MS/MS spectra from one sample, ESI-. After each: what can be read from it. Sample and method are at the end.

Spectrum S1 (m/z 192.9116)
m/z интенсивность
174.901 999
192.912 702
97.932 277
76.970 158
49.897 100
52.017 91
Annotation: Likely inorganic or metal-containing ion. This scan alone may not settle the call. tR 1137 s. Energy setting: 77.

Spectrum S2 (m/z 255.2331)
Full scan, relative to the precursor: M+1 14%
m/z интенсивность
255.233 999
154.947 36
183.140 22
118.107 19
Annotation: Ion formula probably C16H31O2-. tR 1138 s. Energy setting: 77.

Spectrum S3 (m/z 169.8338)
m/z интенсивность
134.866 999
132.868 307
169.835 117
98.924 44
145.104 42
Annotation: Likely inorganic or metal-containing ion. tR 1138 s. Energy setting: 77.

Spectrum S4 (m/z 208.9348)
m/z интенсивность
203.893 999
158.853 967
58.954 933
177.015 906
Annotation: Likely inorganic or metal-containing ion. tR 1139 s. Energy setting: 77.

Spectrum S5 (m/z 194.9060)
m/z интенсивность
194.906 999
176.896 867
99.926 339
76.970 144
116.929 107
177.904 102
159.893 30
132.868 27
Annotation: Likely inorganic or metal-containing ion. tR 1139 s. Energy setting: 77.

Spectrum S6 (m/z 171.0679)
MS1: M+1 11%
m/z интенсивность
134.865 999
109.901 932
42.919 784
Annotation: The ion is C9H7N4-. This scan alone may not settle the call. tR 1139 s. Energy setting: 77.

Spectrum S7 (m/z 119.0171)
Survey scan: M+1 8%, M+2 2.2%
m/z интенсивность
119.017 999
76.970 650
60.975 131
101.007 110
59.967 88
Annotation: Ion formula probably C4H7O2S-. Class: Sulfonyls. tR 1139 s. Energy setting: 77.
Assigned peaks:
- 60.975: CHOS- (loss of C3H6O)
- 76.970: CHO2S- (loss of C3H6)
- 101.007: C4H5OS- (loss of H2O)
- 119.017: precursor

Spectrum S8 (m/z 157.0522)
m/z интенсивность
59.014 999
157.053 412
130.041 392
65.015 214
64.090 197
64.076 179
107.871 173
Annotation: Ion formula probably C8H5N4-. This scan alone may not settle the call. The spectrum may be mixed. tR 1139 s. Energy setting: 77.

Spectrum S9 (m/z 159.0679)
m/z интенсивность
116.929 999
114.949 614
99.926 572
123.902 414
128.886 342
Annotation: Likely inorganic or metal-containing ion. This scan alone may not settle the call. The spectrum may be mixed. tR 1139 s. Energy setting: 77.

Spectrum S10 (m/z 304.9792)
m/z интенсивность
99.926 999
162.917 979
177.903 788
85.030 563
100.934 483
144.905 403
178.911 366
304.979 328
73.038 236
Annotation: Likely inorganic or metal-containing ion. tR 1140 s. Energy setting: 77.

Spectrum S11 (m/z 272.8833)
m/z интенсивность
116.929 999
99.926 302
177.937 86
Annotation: Likely inorganic or metal-containing ion. This scan alone may not settle the call. tR 1140 s. Energy setting: 77.

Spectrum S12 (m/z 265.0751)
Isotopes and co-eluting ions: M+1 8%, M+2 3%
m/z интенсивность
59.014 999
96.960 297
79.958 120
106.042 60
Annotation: The ion is C10H17O6S-. This scan alone may not settle the call. tR 1140 s. Energy setting: 77.
Assigned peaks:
- 59.014: C2H3O2-
- 96.960: HO4S-

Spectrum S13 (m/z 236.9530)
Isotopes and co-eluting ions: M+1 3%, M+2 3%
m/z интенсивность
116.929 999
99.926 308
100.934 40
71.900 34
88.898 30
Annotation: Likely inorganic or metal-containing ion. This scan alone may not settle the call. tR 1140 s. Energy setting: 77.

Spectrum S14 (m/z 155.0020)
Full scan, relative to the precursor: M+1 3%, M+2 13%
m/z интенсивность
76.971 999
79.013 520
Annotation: The ion is C3H7O5S-. This scan alone may not settle the call. tR 1141 s. Energy setting: 77.
Assigned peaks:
- 76.971: CHO2S- (loss of C2H6O3)

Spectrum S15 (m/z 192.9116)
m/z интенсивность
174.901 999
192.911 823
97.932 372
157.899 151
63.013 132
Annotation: Likely inorganic or metal-containing ion. This scan alone may not settle the call. tR 1141 s. Energy setting: 77.

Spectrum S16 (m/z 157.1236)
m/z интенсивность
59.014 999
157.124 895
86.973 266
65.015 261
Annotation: C9H17O2-; most likely C9H18O2 as [M-H]-. No structure assigned. The spectrum may be mixed. tR 1141 s. Energy setting: 77.
Candidates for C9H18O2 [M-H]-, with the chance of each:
- 0.28 Heptyl acetate, CCCCCCCOC(C)=O
- 0.72 other
Assigned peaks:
- 59.014: C2H3O2- (loss of C7H14)
- 157.124: precursor

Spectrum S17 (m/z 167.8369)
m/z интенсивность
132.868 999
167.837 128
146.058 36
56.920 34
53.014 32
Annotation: Likely inorganic or metal-containing ion. tR 1142 s. Energy setting: 77.

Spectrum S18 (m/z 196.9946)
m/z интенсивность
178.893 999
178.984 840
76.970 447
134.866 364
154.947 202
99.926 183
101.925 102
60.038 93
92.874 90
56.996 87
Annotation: Likely inorganic or metal-containing ion. The spectrum may be mixed. tR 1142 s. Energy setting: 77.

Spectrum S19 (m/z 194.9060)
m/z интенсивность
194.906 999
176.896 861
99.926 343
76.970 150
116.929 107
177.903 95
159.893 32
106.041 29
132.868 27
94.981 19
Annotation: Likely inorganic or metal-containing ion. tR 1142 s. Energy setting: 77.

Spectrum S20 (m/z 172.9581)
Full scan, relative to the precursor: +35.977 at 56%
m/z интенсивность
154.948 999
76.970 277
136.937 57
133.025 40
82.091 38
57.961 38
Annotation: Ion formula probably C2H5O5S2-. This scan alone may not settle the call. tR 1142 s. Energy setting: 77.
Assigned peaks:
- 76.970: CHO2S- (loss of CH4O3S)
- 136.937: C2HO3S2- (loss of 2 H2O)
- 154.948: C2H3O4S2- (loss of H2O)

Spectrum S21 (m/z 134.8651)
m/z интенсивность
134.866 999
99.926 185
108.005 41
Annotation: Likely inorganic or metal-containing ion. This scan alone may not settle the call. The spectrum may be mixed. tR 1142 s. Energy setting: 77.

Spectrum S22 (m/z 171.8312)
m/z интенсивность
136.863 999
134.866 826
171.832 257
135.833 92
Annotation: Likely inorganic or metal-containing ion. This scan alone may not settle the call. tR 1143 s. Energy setting: 77.

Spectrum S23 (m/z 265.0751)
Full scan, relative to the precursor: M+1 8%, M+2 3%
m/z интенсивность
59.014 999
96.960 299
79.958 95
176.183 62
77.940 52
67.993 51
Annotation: The ion is C10H17O6S-. This scan alone may not settle the call. tR 1143 s. Energy setting: 77.
Assigned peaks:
- 59.014: C2H3O2-
- 96.960: HO4S-

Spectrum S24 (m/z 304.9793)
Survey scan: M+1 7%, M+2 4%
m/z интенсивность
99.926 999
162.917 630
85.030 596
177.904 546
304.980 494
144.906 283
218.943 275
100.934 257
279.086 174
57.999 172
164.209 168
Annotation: Likely inorganic or metal-containing ion. tR 1143 s. Energy setting: 77.

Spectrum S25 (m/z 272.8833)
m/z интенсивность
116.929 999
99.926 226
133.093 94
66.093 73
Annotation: Likely inorganic or metal-containing ion. tR 1144 s. Energy setting: 77.

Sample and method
Sample origin: Escherichia coli
MS platform: Thermo Orbitrap Exploris 240
Material: bacterial cell pellet
Treatment: untreated growth control
Strain: clinical isolate
Time: 2 h
Title: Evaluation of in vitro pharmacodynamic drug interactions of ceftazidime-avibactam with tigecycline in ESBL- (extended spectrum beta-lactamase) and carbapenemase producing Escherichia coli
